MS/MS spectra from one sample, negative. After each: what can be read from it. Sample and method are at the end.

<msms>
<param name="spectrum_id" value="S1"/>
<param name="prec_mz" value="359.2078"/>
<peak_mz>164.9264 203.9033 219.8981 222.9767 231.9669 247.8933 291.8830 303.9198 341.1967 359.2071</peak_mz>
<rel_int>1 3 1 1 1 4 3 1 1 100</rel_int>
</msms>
Precursor loses H2O to 341.1967. CE 20.

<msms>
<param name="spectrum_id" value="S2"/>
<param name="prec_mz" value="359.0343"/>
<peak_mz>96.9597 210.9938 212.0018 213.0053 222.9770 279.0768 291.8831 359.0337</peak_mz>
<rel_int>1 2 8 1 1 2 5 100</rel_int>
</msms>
Best ion formula, uncertain: C16H11N2O6S-. CE 10.
Ranked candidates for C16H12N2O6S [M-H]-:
O=S(=O)(O)c1ccc(O)c(N=Nc2ccc3c(O)cccc3c2O)c1: 0.10
O=S(=O)(O)c1cc(O)c(N=Nc2ccc(O)cc2O)c2ccccc12: 0.04
something else: 0.86
Annotated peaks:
359.0337: C16H11N2O6S- (precursor)
279.0768: C16H11N2O3- (loss of SO3)
212.0018: C8H6NO4S-
210.9938: C8H5NO4S-•
96.9597: HO4S-

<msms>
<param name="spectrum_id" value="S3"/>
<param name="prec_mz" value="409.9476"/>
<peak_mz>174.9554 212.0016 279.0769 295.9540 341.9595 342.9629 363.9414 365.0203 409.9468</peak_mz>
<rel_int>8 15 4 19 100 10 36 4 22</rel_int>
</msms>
Likely inorganic or metal-containing ion. CE 10.

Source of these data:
Species named by the depositors: Homo sapiens
Dataset: Recurrent unidentified spectra of human plasma (consensus spectra)
